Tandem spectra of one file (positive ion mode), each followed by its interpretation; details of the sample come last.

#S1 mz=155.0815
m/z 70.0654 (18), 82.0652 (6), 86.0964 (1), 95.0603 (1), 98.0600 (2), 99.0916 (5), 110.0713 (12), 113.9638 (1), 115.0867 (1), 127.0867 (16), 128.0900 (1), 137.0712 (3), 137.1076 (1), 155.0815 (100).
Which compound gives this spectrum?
Likely Cyclo-prolylglycine, O=C1NCC(=O)N2CCCC12 or a close isomer (C7H10N2O2, [M+H]+). Likely class: Carboxylic acids and derivatives. Retention time: 0.4 min.
Structure candidates for C7H10N2O2 [M+H]+, most likely first: Cyclo-prolylglycine, O=C1NCC(=O)N2CCCC12 (86%) | none of these (14%)
Assigned peaks: 70.0654 C4H8N+ | 82.0652 C5H8N+ | 95.0603 C5H7N2+ | 98.0600 C5H8NO+ | 99.0916 C5H11N2+ | 127.0867 C6H11N2O+ | 137.0712 C7H9N2O+ | 155.0815 C7H11N2O2+ (precursor)

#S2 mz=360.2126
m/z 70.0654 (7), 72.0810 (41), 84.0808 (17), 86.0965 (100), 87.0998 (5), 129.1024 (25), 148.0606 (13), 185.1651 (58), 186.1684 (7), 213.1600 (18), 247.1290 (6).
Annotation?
Tentatively Leu-Val-Glu, CC(C)CC(N)C(=O)NC(C(=O)NC(CCC(=O)O)C(=O)O)C(C)C or a related isomer (C16H29N3O6, [M+H]+). Likely class: Polypeptides. Retention time: 0.6 min.
Structure candidates for C16H29N3O6 [M+H]+, most likely first: Val-Ile-Glu, CCC(C)C(NC(=O)C(N)C(C)C)C(=O)NC(CCC(=O)O)C(=O)O (6%) | Leu-Val-Glu, CC(C)CC(N)C(=O)NC(C(=O)NC(CCC(=O)O)C(=O)O)C(C)C (4%) | Ile-Val-Glu, CCC(C)C(N)C(=O)NC(C(=O)NC(CCC(=O)O)C(=O)O)C(C)C (4%) | none of these (86%)
Assigned peaks: 70.0654 C4H8N+ | 72.0810 C4H10N+ | 84.0808 C5H10N+ | 86.0965 C5H12N+ | 129.1024 C6H13N2O+ | 148.0606 C5H10NO4+ | 185.1651 C10H21N2O+ | 213.1600 C11H21N2O2+ | 247.1290 C10H19N2O5+

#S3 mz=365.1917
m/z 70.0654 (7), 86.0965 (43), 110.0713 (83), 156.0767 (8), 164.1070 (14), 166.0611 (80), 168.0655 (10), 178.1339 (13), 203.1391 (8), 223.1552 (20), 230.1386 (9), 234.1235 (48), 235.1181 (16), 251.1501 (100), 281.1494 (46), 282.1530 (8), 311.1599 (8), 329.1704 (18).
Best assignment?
Best ion formula, uncertain: C15H29N2O8+. This spectrum alone may not be enough to confirm it. Retention time: 0.4 min.

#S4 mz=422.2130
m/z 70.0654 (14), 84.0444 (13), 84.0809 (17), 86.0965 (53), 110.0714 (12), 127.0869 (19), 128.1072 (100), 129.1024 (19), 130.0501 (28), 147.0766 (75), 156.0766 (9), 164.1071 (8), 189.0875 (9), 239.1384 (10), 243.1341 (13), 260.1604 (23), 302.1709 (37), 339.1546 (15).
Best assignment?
C17H32N3O9+; most likely C17H31N3O9 as [M+H]+. No structure assigned. Likely class: Carboxylic acids and derivatives. Retention time: 0.6 min.
Assigned peaks: 70.0654 C4H8N+ | 84.0444 C4H6NO+ | 84.0809 C5H10N+ | 86.0965 C5H12N+ | 110.0714 C5H8N3+ | 127.0869 C6H11N2O+ | 128.1072 C7H14NO+ | 129.1024 C6H13N2O+ | 130.0501 C5H8NO3+ | 147.0766 C5H11N2O3+ | 156.0766 C6H10N3O2+ | 164.1071 C10H14NO+ | 189.0875 C7H13N2O4+ | 239.1384 C12H19N2O3+ | 243.1341 C11H19N2O4+ | 260.1604 C11H22N3O4+ | 302.1709 C13H24N3O5+ | 339.1546 C16H23N2O6+

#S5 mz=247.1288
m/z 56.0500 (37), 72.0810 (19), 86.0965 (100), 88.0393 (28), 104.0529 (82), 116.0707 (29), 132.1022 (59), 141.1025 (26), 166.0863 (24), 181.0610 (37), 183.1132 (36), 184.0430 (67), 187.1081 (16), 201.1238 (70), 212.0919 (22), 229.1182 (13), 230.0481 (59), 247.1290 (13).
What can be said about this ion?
Tentatively Asp-Ile, CCC(C)C(NC(=O)C(N)CC(=O)O)C(=O)O or a related isomer (C10H18N2O5, [M+H]+). Likely class: Carboxylic acids and derivatives. Retention time: 0.6 min.
Structure candidates for C10H18N2O5 [M+H]+, most likely first: Asp-Ile, CCC(C)C(NC(=O)C(N)CC(=O)O)C(=O)O (60%) | aspartylleucine, CC(C)CC(NC(=O)C(N)CC(=O)O)C(=O)O (11%) | none of these (29%)
Assigned peaks: 56.0500 C3H6N+ | 72.0810 C4H10N+ | 86.0965 C5H12N+ | 88.0393 C3H6NO2+ | 116.0707 C5H10NO2+ | 132.1022 C6H14NO2+ | 141.1025 C7H13N2O+ | 166.0863 C9H12NO2+ | 181.0610 C8H9N2O3+ | 183.1132 C9H15N2O2+ | 187.1081 C8H15N2O3+ | 201.1238 C9H17N2O3+ | 212.0919 C10H14NO4+ | 229.1182 C10H17N2O4+ | 247.1290 C10H19N2O5+ (precursor)

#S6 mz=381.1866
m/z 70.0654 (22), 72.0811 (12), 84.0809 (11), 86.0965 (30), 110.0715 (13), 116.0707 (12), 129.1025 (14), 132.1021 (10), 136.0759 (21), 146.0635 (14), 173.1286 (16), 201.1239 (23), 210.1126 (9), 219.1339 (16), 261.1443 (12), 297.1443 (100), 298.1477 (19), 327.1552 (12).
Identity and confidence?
C15H29N2O9+; most likely C15H28N2O9 as [M+H]+. No structure assigned. Retention time: 0.6 min.
Assigned peaks: 70.0654 C4H8N+ | 72.0811 C4H10N+ | 84.0809 C5H10N+ | 86.0965 C5H12N+ | 116.0707 C5H10NO2+ | 129.1025 C6H13N2O+ | 132.1021 C6H14NO2+ | 136.0759 C8H10NO+ | 173.1286 C8H17N2O2+ | 201.1239 C9H17N2O3+ | 219.1339 C9H19N2O4+ | 261.1443 C11H21N2O5+ | 297.1443 C14H21N2O5+ | 327.1552 C15H23N2O6+

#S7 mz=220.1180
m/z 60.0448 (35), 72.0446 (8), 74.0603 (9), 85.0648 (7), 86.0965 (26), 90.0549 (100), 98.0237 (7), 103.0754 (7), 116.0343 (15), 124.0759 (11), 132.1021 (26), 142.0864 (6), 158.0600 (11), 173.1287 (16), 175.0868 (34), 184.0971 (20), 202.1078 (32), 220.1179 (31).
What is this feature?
[M+H]+ of C9H17NO5, probably pantothenic acid, CC(C)(CO)C(O)C(=O)NCCC(=O)O. Retention time: 0.6 min.
Structure candidates for C9H17NO5 [M+H]+, most likely first: pantothenic acid, CC(C)(CO)C(O)C(=O)NCCC(=O)O (82%) | none of these (18%)
Assigned peaks: 60.0448 C2H6NO+ | 72.0446 C3H6NO+ | 74.0603 C3H8NO+ | 85.0648 C5H9O+ | 86.0965 C5H12N+ | 90.0549 C3H8NO2+ | 98.0237 C4H4NO2+ | 103.0754 C5H11O2+ (piece *C(O)C(C)(C)CO) | 116.0343 C4H6NO3+ (piece *C(=O)NCCC(=O)O) | 124.0759 C7H10NO+ | 132.1021 C6H14NO2+ | 142.0864 C7H12NO2+ | 184.0971 C9H14NO3+ | 202.1078 C9H16NO4+ | 220.1179 C9H18NO5+ (precursor)

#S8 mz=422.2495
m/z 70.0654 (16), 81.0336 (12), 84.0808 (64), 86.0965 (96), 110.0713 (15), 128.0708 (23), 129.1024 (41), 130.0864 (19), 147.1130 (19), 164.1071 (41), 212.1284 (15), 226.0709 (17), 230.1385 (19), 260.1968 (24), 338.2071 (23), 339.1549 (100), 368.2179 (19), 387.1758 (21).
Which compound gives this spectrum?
C18H36N3O8+; most likely C18H35N3O8 as [M+H]+. No structure assigned. Likely class: Carboxylic acids and derivatives. Retention time: 0.4 min.
Assigned peaks: 70.0654 C4H8N+ | 81.0336 C5H5O+ | 84.0808 C5H10N+ | 86.0965 C5H12N+ | 110.0713 C5H8N3+ | 128.0708 C6H10NO2+ | 129.1024 C6H13N2O+ | 130.0864 C6H12NO2+ | 147.1130 C6H15N2O2+ | 164.1071 C10H14NO+ | 212.1284 C11H18NO3+ | 226.0709 C10H12NO5+ | 230.1385 C11H20NO4+ | 260.1968 C12H26N3O3+ | 338.2071 C17H28N3O4+ | 368.2179 C18H30N3O5+

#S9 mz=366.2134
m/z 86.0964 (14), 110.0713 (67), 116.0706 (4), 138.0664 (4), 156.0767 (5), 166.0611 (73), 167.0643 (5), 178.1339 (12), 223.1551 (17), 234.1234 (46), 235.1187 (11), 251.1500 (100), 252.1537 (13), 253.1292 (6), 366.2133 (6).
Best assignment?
Tentatively CC(C)CC(N)C(=O)NC(Cc1cnc[nH]1)C(=O)N1CCCC1C(=O)O or a related isomer (C17H27N5O4, [M+H]+). Retention time: 0.4 min.
Structure candidates for C17H27N5O4 [M+H]+, most likely first: CC(C)CC(N)C(=O)NC(Cc1cnc[nH]1)C(=O)N1CCCC1C(=O)O (39%) | CCC(C)C(N)C(=O)NC(Cc1cnc[nH]1)C(=O)N1CCCC1C(=O)O (17%) | none of these (44%)
Assigned peaks: 86.0964 C5H12N+ | 110.0713 C5H8N3+ | 116.0706 C5H10NO2+ | 138.0664 C6H8N3O+ | 156.0767 C6H10N3O2+ | 166.0611 C7H8N3O2+ | 178.1339 C10H16N3+ | 223.1551 C11H19N4O+ | 234.1234 C12H16N3O2+ | 235.1187 C11H15N4O2+ | 251.1500 C12H19N4O2+ | 253.1292 C11H17N4O3+ | 366.2133 C17H28N5O4+ (precursor)

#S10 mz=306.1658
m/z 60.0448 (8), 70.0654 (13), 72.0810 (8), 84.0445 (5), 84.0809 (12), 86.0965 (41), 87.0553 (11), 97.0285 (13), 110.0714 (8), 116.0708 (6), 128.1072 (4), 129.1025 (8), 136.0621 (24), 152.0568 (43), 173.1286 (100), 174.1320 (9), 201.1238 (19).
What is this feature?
C12H24N3O6+; most likely C12H23N3O6 as [M+H]+. No structure assigned. Likely class: Polypeptides. Retention time: 0.4 min.
Structure candidates for C12H23N3O6 [M+H]+, most likely first: Ser-Leu-Ser, CC(C)CC(NC(=O)C(N)CO)C(=O)NC(CO)C(=O)O (16%) | Ser-Ile-Ser, CCC(C)C(NC(=O)C(N)CO)C(=O)NC(CO)C(=O)O (4%) | none of these (80%)
Assigned peaks: 60.0448 C2H6NO+ | 70.0654 C4H8N+ | 72.0810 C4H10N+ | 84.0445 C4H6NO+ | 84.0809 C5H10N+ | 86.0965 C5H12N+ | 87.0553 C3H7N2O+ | 97.0285 C5H5O2+ | 110.0714 C5H8N3+ | 116.0708 C5H10NO2+ | 128.1072 C7H14NO+ | 129.1025 C6H13N2O+ | 173.1286 C8H17N2O2+ | 201.1238 C9H17N2O3+

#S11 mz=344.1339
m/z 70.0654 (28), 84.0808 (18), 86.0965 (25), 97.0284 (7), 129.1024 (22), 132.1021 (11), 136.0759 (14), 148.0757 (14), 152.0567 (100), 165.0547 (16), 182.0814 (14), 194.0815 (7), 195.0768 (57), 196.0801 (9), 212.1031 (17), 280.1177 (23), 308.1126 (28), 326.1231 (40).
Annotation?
Best ion formula, uncertain: C15H22NO8+. Retention time: 0.3 min.
Assigned peaks: 70.0654 C4H8N+ | 84.0808 C5H10N+ | 86.0965 C5H12N+ | 97.0284 C5H5O2+ | 132.1021 C6H14NO2+ | 136.0759 C8H10NO+ | 148.0757 C9H10NO+ | 165.0547 C9H9O3+ | 182.0814 C9H12NO3+ | 194.0815 C10H12NO3+ | 280.1177 C14H18NO5+ | 308.1126 C15H18NO6+ | 326.1231 C15H20NO7+

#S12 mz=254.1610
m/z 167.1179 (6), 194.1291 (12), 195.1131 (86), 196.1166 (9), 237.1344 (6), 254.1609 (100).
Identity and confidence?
Tentatively Verpacamide A, NC(N)=NCCCC1NC(=O)C2CCCN2C1=O or a related isomer (C11H19N5O2, [M+H]+). Likely class: Carboxylic acids and derivatives. Retention time: 0.4 min.
Structure candidates for C11H19N5O2 [M+H]+, most likely first: Verpacamide A, NC(N)=NCCCC1NC(=O)C2CCCN2C1=O (60%) | none of these (40%)
Assigned peaks: 167.1179 C9H15N2O+ | 194.1291 C10H16N3O+ | 195.1131 C10H15N2O2+ | 237.1344 C11H17N4O2+ | 254.1609 C11H20N5O2+ (precursor)

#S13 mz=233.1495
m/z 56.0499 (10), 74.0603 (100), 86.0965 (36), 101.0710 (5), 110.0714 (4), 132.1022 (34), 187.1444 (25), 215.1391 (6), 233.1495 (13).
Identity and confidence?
C10H21N2O4+; most likely C10H20N2O4 as [M+H]+. No structure assigned. Likely class: Carboxylic acids and derivatives. Retention time: 0.5 min.
Structure candidates for C10H20N2O4 [M+H]+, most likely first: Threonylleucine, CC(C)CC(NC(=O)C(N)C(C)O)C(=O)O (30%) | Thr-Ile, CCC(C)C(NC(=O)C(N)C(C)O)C(=O)O (10%) | none of these (60%)
Assigned peaks: 56.0499 C3H6N+ | 74.0603 C3H8NO+ | 86.0965 C5H12N+ | 101.0710 C4H9N2O+ | 132.1022 C6H14NO2+ | 187.1444 C9H19N2O2+ | 215.1391 C10H19N2O3+ | 233.1495 C10H21N2O4+ (precursor)

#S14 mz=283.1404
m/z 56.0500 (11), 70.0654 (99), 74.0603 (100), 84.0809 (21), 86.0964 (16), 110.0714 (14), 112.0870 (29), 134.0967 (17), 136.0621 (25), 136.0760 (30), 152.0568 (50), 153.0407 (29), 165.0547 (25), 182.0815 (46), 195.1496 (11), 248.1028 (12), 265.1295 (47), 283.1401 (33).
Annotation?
C12H19N4O4+; most likely C12H18N4O4 as [M+H]+. No structure assigned. Likely class: Carboxylic acids and derivatives. This scan alone may not settle the call. Retention time: 0.4 min.
Structure candidates for C12H18N4O4 [M+H]+, most likely first: N=C(N)NCCCC(C(=O)O)n1c(C=O)ccc1CO (in silico) (12%) | NC(N)=NCCCC(N=Cc1ccc(CO)o1)C(=O)O (8%) | none of these (80%)
Assigned peaks: 56.0500 C3H6N+ | 70.0654 C4H8N+ | 74.0603 C3H8NO+ | 84.0809 C5H10N+ | 86.0964 C5H12N+ | 110.0714 C5H8N3+ | 112.0870 C5H10N3+ | 134.0967 C9H12N+ | 136.0760 C8H10NO+ | 153.0407 C5H5N4O2+ | 165.0547 C9H9O3+ | 182.0815 C9H12NO3+ | 195.1496 C11H19N2O+ | 248.1028 C12H14N3O3+ | 265.1295 C12H17N4O3+ | 283.1401 C12H19N4O4+ (precursor)

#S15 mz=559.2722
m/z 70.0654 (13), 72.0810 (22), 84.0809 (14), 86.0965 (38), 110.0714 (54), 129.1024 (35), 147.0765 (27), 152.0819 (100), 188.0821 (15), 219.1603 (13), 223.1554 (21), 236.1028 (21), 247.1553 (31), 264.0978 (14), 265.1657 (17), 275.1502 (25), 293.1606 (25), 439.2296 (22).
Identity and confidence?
C23H39N6O10+; most likely C23H38N6O10 as [M+H]+. No structure assigned. Retention time: 0.4 min.
Assigned peaks: 70.0654 C4H8N+ | 72.0810 C4H10N+ | 84.0809 C5H10N+ | 86.0965 C5H12N+ | 110.0714 C5H8N3+ | 129.1024 C6H13N2O+ | 147.0765 C5H11N2O3+ | 152.0819 C7H10N3O+ | 188.0821 C10H10N3O+ | 219.1603 C12H19N4+ | 223.1554 C11H19N4O+ | 236.1028 C11H14N3O3+ | 247.1553 C13H19N4O+ | 264.0978 C12H14N3O4+ | 275.1502 C14H19N4O2+

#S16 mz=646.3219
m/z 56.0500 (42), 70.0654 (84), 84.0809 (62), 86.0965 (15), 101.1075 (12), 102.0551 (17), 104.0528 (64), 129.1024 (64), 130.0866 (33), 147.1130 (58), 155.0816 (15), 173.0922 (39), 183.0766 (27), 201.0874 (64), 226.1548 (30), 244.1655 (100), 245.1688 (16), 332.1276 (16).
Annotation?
Likely CSCCC(NC(=O)C(C)NC(=O)C(N)CCC(=O)O)C(=O)NC(C)C(=O)N1CCCC1C(=O)NC(CCCCN)C(=O)O or a close isomer (C27H47N7O9S, [M+H]+). Retention time: 0.5 min.
Structure candidates for C27H47N7O9S [M+H]+, most likely first: CSCCC(NC(=O)C(C)NC(=O)C(N)CCC(=O)O)C(=O)NC(C)C(=O)N1CCCC1C(=O)NC(CCCCN)C(=O)O (71%) | none of these (29%)
Assigned peaks: 56.0500 C3H6N+ | 70.0654 C4H8N+ | 84.0809 C5H10N+ | 86.0965 C5H12N+ | 101.1075 C5H13N2+ | 102.0551 C4H8NO2+ | 104.0528 C4H10NS+ | 129.1024 C6H13N2O+ | 130.0866 C6H12NO2+ | 147.1130 C6H15N2O2+ | 155.0816 C7H11N2O2+ | 173.0922 C7H13N2O3+ | 183.0766 C8H11N2O3+ | 201.0874 C8H13N2O4+ | 226.1548 C11H20N3O2+ | 244.1655 C11H22N3O3+

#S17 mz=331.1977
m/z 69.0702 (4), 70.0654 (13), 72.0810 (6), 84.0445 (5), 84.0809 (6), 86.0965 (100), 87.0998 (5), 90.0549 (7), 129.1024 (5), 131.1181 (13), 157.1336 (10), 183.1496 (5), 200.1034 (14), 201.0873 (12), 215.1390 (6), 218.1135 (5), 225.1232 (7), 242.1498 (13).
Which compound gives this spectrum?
Tentatively Leu-Gln-Ala, CC(C)CC(N)C(=O)NC(CCC(N)=O)C(=O)NC(C)C(=O)O or a related isomer (C14H26N4O5, [M+H]+). Retention time: 0.5 min.
Assigned peaks: 69.0702 C5H9+ | 70.0654 C4H8N+ | 72.0810 C4H10N+ | 84.0445 C4H6NO+ | 84.0809 C5H10N+ | 86.0965 C5H12N+ | 90.0549 C3H8NO2+ | 129.1024 C6H13N2O+ | 131.1181 C6H15N2O+ | 157.1336 C8H17N2O+ | 183.1496 C10H19N2O+ | 200.1034 C8H14N3O3+ | 201.0873 C8H13N2O4+ | 215.1390 C10H19N2O3+ | 218.1135 C8H16N3O4+ | 225.1232 C11H17N2O3+ | 242.1498 C11H20N3O3+

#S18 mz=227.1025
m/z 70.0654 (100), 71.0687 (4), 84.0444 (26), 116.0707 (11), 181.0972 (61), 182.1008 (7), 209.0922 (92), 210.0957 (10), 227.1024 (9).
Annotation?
Tentatively Cyclo(Pro-Glu), O=C(O)CCC1NC(=O)C2CCCN2C1=O or a related isomer (C10H14N2O4, [M+H]+). Likely class: Carboxylic acids and derivatives. Retention time: 0.6 min.
Structure candidates for C10H14N2O4 [M+H]+, most likely first: Cyclo(Pro-Glu), O=C(O)CCC1NC(=O)C2CCCN2C1=O (63%) | CC(C(=O)O)N1CC(=O)N2CCCC2C1=O (4%) | none of these (33%)
Assigned peaks: 70.0654 C4H8N+ | 84.0444 C4H6NO+ | 116.0707 C5H10NO2+ | 181.0972 C9H13N2O2+ | 209.0922 C10H13N2O3+ | 227.1024 C10H15N2O4+ (precursor)

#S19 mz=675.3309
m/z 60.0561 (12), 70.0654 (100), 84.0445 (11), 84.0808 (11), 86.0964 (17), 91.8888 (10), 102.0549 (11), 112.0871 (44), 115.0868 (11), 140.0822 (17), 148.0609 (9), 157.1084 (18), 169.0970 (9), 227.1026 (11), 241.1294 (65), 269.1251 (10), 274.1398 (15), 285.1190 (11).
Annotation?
Best ion formula, uncertain: C27H47N8O12+. Retention time: 0.6 min.
Assigned peaks: 70.0654 C4H8N+ | 84.0445 C4H6NO+ | 84.0808 C5H10N+ | 86.0964 C5H12N+ | 102.0549 C4H8NO2+ | 112.0871 C5H10N3+ | 115.0868 C5H11N2O+ | 140.0822 C6H10N3O+ | 157.1084 C6H13N4O+ | 169.0970 C8H13N2O2+ | 227.1026 C10H15N2O4+ | 241.1294 C10H17N4O3+ | 274.1398 C11H20N3O5+

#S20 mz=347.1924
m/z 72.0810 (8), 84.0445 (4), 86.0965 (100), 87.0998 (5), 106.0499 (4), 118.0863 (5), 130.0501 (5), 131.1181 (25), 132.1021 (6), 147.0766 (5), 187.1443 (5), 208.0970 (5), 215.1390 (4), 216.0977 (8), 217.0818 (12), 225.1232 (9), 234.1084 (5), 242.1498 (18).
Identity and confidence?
Tentatively Ile-Gln-Ser, CCC(C)C(N)C(=O)NC(CCC(N)=O)C(=O)NC(CO)C(=O)O or a related isomer (C14H26N4O6, [M+H]+). Retention time: 0.4 min.
Structure candidates for C14H26N4O6 [M+H]+, most likely first: Ile-Gln-Ser, CCC(C)C(N)C(=O)NC(CCC(N)=O)C(=O)NC(CO)C(=O)O (20%) | Leu-Gln-Ser, CC(C)CC(N)C(=O)NC(CCC(N)=O)C(=O)NC(CO)C(=O)O (12%) | none of these (68%)
Assigned peaks: 72.0810 C4H10N+ | 84.0445 C4H6NO+ | 86.0965 C5H12N+ | 106.0499 C3H8NO3+ | 118.0863 C5H12NO2+ | 130.0501 C5H8NO3+ | 131.1181 C6H15N2O+ | 132.1021 C6H14NO2+ | 147.0766 C5H11N2O3+ | 187.1443 C9H19N2O2+ | 208.0970 C11H14NO3+ | 215.1390 C10H19N2O3+ | 216.0977 C8H14N3O4+ | 217.0818 C8H13N2O5+ | 225.1232 C11H17N2O3+ | 234.1084 C8H16N3O5+ | 242.1498 C11H20N3O3+

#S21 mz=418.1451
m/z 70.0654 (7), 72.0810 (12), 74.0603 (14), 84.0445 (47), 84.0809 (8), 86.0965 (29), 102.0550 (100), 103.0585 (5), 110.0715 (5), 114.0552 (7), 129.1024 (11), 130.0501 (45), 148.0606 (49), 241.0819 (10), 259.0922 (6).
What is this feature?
Best ion formula, uncertain: C16H24N3O10+. Retention time: 0.7 min.
Assigned peaks: 70.0654 C4H8N+ | 72.0810 C4H10N+ | 74.0603 C3H8NO+ | 84.0445 C4H6NO+ | 84.0809 C5H10N+ | 86.0965 C5H12N+ | 102.0550 C4H8NO2+ | 110.0715 C5H8N3+ | 114.0552 C5H8NO2+ | 129.1024 C6H13N2O+ | 130.0501 C5H8NO3+ | 148.0606 C5H10NO4+ | 241.0819 C10H13N2O5+ | 259.0922 C10H15N2O6+

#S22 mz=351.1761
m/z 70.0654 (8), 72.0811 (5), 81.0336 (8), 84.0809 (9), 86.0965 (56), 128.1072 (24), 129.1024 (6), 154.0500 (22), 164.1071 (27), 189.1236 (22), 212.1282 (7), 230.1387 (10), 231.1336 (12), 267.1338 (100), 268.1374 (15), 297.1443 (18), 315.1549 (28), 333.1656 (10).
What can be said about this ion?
C14H27N2O8+; most likely C14H26N2O8 as [M+H]+. No structure assigned. This scan alone may not settle the call. Retention time: 0.5 min.
Assigned peaks: 70.0654 C4H8N+ | 72.0811 C4H10N+ | 81.0336 C5H5O+ | 84.0809 C5H10N+ | 86.0965 C5H12N+ | 128.1072 C7H14NO+ | 129.1024 C6H13N2O+ | 154.0500 C7H8NO3+ | 164.1071 C10H14NO+ | 189.1236 C8H17N2O3+ | 212.1282 C11H18NO3+ | 230.1387 C11H20NO4+ | 231.1336 C10H19N2O4+ | 267.1338 C13H19N2O4+ | 297.1443 C14H21N2O5+ | 315.1549 C14H23N2O6+ | 333.1656 C14H25N2O7+

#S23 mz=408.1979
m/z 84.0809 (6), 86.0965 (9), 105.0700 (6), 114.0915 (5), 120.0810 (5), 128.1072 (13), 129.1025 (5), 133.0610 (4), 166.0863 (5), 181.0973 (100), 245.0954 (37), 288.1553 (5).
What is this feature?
Best ion formula, uncertain: C16H30N3O9+. This scan alone may not settle the call. Retention time: 0.5 min.
Assigned peaks: 84.0809 C5H10N+ | 86.0965 C5H12N+ | 105.0700 C8H9+ | 114.0915 C6H12NO+ | 120.0810 C8H10N+ | 128.1072 C7H14NO+ | 129.1025 C6H13N2O+ | 133.0610 C4H9N2O3+ | 166.0863 C9H12NO2+ | 181.0973 C9H13N2O2+ | 288.1553 C12H22N3O5+

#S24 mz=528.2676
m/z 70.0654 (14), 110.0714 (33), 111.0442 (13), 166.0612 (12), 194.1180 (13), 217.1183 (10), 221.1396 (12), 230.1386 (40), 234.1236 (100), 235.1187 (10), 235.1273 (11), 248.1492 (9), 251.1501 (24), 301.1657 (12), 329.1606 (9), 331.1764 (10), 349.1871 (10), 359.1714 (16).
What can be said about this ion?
C23H38N5O9+; most likely C23H37N5O9 as [M+H]+. No structure assigned. Retention time: 0.5 min.
Structure candidates for C23H37N5O9 [M+H]+, most likely first: CC(C)CC(NCC(=O)C(O)C(O)C(O)CO)C(=O)NC(Cc1cnc[nH]1)C(=O)N1CCCC1C(=O)O (in silico) (17%) | CCC(C)C(NCC(=O)C(O)C(O)C(O)CO)C(=O)NC(Cc1cnc[nH]1)C(=O)N1CCCC1C(=O)O (in silico) (3%) | none of these (80%)
Assigned peaks: 70.0654 C4H8N+ | 110.0714 C5H8N3+ | 111.0442 C6H7O2+ | 166.0612 C7H8N3O2+ | 194.1180 C11H16NO2+ | 217.1183 C9H17N2O4+ | 221.1396 C11H17N4O+ | 230.1386 C11H20NO4+ | 234.1236 C12H16N3O2+ | 248.1492 C11H22NO5+ | 329.1606 C16H25O7+ | 349.1871 C17H25N4O4+ | 359.1714 C17H27O8+

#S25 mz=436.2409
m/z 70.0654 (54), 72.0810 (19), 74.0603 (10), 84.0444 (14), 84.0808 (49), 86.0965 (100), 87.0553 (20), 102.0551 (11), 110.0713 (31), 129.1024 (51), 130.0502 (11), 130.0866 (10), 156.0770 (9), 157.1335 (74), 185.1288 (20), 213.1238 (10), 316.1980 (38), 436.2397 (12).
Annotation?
Small ions: 157.1335 C8H17N2O+, 156.0770 C6H10N3O2+, 130.0866 C6H12NO2+, 130.0502 C5H8NO3+, 129.1024 C6H13N2O+, 110.0713 C5H8N3+, 102.0551 C4H8NO2+, 87.0553 C3H7N2O+, 86.0965 C5H12N+, 84.0808 C5H10N+, 84.0444 C4H6NO+, 74.0603 C3H8NO+, 72.0810 C4H10N+, 70.0654 C4H8N+. No confident formula. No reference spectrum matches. Retention time: 0.4 min.

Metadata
Sample origin: Lactobacillus acidophilus
Instrument: Q Exactive
Preparation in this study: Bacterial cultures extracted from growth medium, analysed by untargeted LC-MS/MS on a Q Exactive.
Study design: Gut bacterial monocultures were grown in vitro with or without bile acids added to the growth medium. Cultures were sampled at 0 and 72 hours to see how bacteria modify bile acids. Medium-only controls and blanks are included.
Time: 0 h
Material: bacterial culture
Treatment: no bile acids (control)
Strain: G000011985 | Lactobacillus acidophilus ATCC 832
Title: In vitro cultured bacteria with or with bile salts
